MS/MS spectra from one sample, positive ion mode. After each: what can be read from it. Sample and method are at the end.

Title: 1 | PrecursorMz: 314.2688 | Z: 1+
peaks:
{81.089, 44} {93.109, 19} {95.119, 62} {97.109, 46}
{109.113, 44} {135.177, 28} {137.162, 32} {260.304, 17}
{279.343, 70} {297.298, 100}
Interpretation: Tentative composition C18H36NO3+. Some main peaks are unassigned, so the spectrum may be mixed. tR 23.4 min.

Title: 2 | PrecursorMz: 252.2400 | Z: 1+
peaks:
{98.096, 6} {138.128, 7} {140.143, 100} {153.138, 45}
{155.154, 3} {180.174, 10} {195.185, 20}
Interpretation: Not annotated. tR 23.4 min.

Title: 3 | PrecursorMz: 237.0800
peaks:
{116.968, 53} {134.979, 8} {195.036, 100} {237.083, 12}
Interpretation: Likely calcium adduct ion: CaC8H21O3S+. Estimated probability 0.93. tR 23.5 min.

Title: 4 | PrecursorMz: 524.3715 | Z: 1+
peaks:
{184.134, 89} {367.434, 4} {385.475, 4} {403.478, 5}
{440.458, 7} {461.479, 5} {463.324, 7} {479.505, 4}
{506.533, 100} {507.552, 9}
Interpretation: Tentative composition C26H55NO7P+. This scan alone may not settle the call. tR 23.6 min.

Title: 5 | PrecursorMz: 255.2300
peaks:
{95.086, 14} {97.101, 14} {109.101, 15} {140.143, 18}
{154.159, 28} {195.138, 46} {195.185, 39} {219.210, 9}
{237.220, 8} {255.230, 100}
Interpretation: C16H31O2+; most likely C16H30O2 as [M+H]+. No structure assigned. tR 23.7 min.

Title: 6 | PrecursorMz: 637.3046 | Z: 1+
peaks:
{337.023, 6} {393.086, 15} [C15H23O8P2+] {469.117, 4} [C21H27O8P2+] {525.180, 38} [C25H35O8P2+]
{581.242, 100} [C29H43O8P2+ (C4H8 lost)] {637.304, 14} [precursor]
Interpretation: Tentative composition C33H51O8P2+. This ion alone may not settle the call. Estimated probability 0.67. tR 23.7 min.

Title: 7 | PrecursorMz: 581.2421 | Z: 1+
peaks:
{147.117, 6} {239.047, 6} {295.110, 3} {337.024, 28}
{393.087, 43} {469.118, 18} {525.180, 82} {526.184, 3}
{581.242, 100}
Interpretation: Neutral losses: C4H8 to 525.180. Fragments with one fitting formula: 147.117 C11H15+. tR 23.8 min.

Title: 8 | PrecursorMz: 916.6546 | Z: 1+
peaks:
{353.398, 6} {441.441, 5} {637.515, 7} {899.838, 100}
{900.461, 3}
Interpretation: Tentative composition C46H94NO16+. This scan alone may not settle the call. Some main peaks are unassigned, so the spectrum may be mixed. tR 23.9 min.

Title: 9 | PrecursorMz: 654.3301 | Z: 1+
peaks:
{169.083, 8} {245.795, 7} {397.369, 7} [C25H49O3+] {469.099, 8}
{525.168, 22} {526.173, 7} {581.241, 100} [C29H43O8P2+ (C4H11N lost)] {637.305, 49} [C33H51O8P2+ (NH3 lost)]
{637.445, 7} {638.296, 8} [C32H50NO8P2+ (CH4 lost)]
Interpretation: Tentative composition C33H54NO8P2+. This spectrum alone may not be enough to confirm it. Estimated probability 0.59. tR 23.9 min.
Possible structures for C33H50O8P2 [M+NH4]+ (probability): 0.30 CC(C)(C)c1ccc(OP2(=O)OCC3(CO2)COP(=O)(Oc2ccc(C(C)(C)C)cc2C(C)(C)C)OC3)c(C(C)(C)C)c1; 0.70 not listed

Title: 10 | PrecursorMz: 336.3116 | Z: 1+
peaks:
{112.062, 23} {224.187, 30} [C11H22N5+] {336.312, 100} [precursor]
Interpretation: Tentatively CC(C)(C)CC(C)(C)Nc1ncnc(NC(C)(C)CC(C)(C)C)n1 (C19H37N5, [M+H]+). Likely class: Triazines. Estimated probability 0.51. tR 24.0 min.
Possible structures for C19H37N5 [M+H]+ (probability): 0.51 CC(C)(C)CC(C)(C)Nc1ncnc(NC(C)(C)CC(C)(C)C)n1; 0.06 2-N,4-N-bis(2-ethylhexyl)-1,3,5-triazine-2,4-diamine, CCCCC(CC)CNc1ncnc(NCC(CC)CCCC)n1; 0.03 CCC(C)(C)C(C)(C)Nc1ncnc(NC(C)(C)C(C)(C)CC)n1; 0.40 not listed

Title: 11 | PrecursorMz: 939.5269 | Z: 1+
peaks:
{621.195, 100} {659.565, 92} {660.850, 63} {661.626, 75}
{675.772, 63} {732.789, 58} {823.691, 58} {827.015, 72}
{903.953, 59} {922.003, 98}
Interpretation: Tentative composition C47H80NaO17+. tR 24.0 min.

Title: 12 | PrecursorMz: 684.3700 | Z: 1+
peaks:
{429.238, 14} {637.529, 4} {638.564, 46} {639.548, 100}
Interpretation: Reads as siloxane background ion. This scan alone may not settle the call. Estimated probability 0.93. tR 24.0 min.

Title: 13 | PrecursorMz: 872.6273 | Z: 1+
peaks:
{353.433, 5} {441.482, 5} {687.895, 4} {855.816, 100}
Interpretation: Composition C44H90NO15+; not identified further. This scan alone may not settle the call. Some main peaks are unassigned, so the spectrum may be mixed. tR 24.1 min.

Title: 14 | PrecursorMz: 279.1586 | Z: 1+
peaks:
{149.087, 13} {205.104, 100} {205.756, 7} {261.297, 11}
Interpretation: Composition C16H23O4+; not identified further. This scan alone may not settle the call. Some main peaks are unassigned, so the spectrum may be mixed. tR 24.2 min.

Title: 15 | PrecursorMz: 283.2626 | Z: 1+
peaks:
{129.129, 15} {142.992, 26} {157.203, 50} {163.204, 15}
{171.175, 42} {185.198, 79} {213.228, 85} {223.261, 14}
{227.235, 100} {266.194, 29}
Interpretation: Tentative composition C18H35O2+. Some main peaks are unassigned, so the spectrum may be mixed. tR 24.2 min.

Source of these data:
Organism or sample type: Homo sapiens
Mass spectrometer: LTQ Orbitrap Velos
Preparation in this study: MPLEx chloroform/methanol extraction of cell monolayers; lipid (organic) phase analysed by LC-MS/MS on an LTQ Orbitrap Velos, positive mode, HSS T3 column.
Time: 24 h
Treatment: mock infection
Material: primary human airway epithelial cells
Method: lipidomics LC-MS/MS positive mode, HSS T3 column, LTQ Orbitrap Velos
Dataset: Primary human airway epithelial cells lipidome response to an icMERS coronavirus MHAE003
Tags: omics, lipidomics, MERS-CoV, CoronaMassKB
